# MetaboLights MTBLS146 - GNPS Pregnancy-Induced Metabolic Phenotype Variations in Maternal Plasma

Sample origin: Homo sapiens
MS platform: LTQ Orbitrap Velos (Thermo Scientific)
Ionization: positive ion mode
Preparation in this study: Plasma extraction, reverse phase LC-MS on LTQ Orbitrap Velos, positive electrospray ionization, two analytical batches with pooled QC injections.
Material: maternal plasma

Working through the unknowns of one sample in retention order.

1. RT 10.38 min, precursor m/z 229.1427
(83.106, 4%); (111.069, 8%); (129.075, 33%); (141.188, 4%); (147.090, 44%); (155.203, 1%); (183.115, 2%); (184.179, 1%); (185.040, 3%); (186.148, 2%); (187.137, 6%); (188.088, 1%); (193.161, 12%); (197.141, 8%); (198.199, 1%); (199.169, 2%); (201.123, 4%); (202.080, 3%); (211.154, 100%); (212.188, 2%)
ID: Composition C12H21O4+; not identified further. A better scan would help confirm this. Much of the strong signal is not assigned to this ion.

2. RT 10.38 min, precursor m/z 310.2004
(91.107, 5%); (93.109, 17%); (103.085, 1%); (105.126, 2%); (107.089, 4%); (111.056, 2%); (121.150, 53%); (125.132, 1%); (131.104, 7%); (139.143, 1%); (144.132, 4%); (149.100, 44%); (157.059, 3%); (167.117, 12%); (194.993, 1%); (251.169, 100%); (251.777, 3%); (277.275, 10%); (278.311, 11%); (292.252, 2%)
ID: Ion formula probably C15H29NNaO4+. This ion alone may not settle the call. Much of the strong signal is not assigned to this ion.

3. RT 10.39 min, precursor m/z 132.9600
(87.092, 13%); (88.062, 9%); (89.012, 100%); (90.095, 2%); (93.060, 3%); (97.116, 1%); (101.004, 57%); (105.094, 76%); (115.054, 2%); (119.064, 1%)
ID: Likely inorganic or metal-containing ion. A better scan would help confirm this. Confidence 0.78.

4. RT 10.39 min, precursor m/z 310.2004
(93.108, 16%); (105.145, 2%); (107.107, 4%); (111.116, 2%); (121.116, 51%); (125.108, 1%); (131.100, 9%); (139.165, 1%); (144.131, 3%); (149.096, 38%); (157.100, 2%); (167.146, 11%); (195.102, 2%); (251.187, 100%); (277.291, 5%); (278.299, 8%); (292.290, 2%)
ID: Ion formula probably C15H29NNaO4+. This ion alone may not settle the call. Confidence 0.68.
Assigned peaks: 149.096 C10H13O+

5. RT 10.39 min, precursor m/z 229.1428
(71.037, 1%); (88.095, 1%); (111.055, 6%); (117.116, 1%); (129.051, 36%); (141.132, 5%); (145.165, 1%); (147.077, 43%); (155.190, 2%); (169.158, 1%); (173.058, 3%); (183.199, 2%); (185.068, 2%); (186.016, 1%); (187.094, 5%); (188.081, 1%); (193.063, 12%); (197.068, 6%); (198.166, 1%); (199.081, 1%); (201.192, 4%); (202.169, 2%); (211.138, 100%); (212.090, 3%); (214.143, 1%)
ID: Ion formula probably C12H21O4+. A better scan would help confirm this. Much of the strong signal is not assigned to this ion.

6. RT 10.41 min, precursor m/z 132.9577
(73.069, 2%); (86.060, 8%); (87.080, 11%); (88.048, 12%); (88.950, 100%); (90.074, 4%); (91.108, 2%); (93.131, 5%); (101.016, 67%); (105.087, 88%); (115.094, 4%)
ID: Likely inorganic or metal-containing ion. A better scan would help confirm this. Confidence 0.76.

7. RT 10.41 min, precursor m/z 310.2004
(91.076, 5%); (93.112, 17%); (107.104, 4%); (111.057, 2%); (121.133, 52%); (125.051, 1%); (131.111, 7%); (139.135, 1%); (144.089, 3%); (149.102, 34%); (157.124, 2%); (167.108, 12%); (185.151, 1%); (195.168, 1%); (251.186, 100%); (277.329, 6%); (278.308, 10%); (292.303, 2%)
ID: Ion formula probably C15H29NNaO4+. This ion alone may not settle the call. Confidence 0.63.
Assigned peaks: 91.076 C4H11O2+ | 167.108 C10H15O2+

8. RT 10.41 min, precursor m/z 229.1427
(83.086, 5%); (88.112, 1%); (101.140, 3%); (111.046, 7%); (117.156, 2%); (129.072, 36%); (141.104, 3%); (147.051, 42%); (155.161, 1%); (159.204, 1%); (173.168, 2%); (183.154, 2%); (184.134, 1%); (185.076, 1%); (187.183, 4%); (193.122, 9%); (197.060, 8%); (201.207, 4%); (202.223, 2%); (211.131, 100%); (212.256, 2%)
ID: Ion formula probably C12H21O4+. A better scan would help confirm this. Confidence 0.85.
Assigned peaks: 83.086 C6H11+ | 193.122 C12H17O2+ | 211.131 C12H19O3+

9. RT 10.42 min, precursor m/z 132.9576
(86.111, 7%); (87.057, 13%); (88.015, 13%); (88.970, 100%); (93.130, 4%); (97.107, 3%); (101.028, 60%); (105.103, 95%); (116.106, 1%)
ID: Likely inorganic or metal-containing ion. A better scan would help confirm this. Confidence 0.71.

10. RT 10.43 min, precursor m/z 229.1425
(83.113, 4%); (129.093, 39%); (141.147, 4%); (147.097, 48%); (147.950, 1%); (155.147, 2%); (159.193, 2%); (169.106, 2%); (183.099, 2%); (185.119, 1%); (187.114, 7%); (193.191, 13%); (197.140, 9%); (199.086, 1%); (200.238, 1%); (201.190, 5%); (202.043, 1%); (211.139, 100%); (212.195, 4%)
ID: Ion formula probably C12H21O4+. A better scan would help confirm this. Much of the strong signal is not assigned to this ion.

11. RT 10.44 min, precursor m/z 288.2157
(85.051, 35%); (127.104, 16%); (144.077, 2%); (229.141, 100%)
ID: Composition C15H30NO4+; not identified further. A better scan would help confirm this. Much of the strong signal is not assigned to this ion.

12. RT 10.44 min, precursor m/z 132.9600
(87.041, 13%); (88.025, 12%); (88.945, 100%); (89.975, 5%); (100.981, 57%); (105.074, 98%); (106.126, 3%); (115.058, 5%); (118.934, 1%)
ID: Likely inorganic or metal-containing ion. A better scan would help confirm this. Confidence 0.78.

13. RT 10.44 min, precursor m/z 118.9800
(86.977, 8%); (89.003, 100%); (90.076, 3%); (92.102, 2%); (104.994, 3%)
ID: Likely inorganic or metal-containing ion. A better scan would help confirm this. Confidence 0.78.

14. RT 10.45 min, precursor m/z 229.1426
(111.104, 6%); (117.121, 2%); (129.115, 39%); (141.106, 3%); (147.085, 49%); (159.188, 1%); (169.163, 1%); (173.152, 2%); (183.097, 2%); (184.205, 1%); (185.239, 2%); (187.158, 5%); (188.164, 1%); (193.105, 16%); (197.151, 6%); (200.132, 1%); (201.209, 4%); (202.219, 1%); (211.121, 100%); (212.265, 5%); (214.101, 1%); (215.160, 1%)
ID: Ion formula probably C12H21O4+. A better scan would help confirm this. Much of the strong signal is not assigned to this ion.

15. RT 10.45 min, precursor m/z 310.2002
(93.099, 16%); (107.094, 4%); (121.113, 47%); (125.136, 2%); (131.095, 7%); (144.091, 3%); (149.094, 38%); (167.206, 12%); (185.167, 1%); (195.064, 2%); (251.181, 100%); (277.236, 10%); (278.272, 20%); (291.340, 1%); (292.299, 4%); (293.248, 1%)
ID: Ion formula probably C15H29NNaO4+. This ion alone may not settle the call. Much of the strong signal is not assigned to this ion.

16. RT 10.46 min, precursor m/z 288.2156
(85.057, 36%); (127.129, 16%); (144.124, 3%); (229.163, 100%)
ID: Ion formula probably C15H30NO4+. A better scan would help confirm this. Much of the strong signal is not assigned to this ion.

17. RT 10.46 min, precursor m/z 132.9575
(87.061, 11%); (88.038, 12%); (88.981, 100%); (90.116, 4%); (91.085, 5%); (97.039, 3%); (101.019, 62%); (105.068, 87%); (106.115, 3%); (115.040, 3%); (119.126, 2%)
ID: Likely inorganic or metal-containing ion. A better scan would help confirm this. Confidence 0.76.

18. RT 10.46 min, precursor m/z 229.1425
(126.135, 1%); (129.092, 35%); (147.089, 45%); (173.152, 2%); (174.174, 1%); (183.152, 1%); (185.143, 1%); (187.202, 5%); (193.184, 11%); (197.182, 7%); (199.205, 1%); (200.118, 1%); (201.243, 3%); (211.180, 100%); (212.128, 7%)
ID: Ion formula probably C12H21O4+. A better scan would help confirm this. Much of the strong signal is not assigned to this ion.

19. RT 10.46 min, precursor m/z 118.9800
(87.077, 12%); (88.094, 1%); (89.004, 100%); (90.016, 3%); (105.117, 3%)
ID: Likely inorganic or metal-containing ion. A better scan would help confirm this. Confidence 0.78.
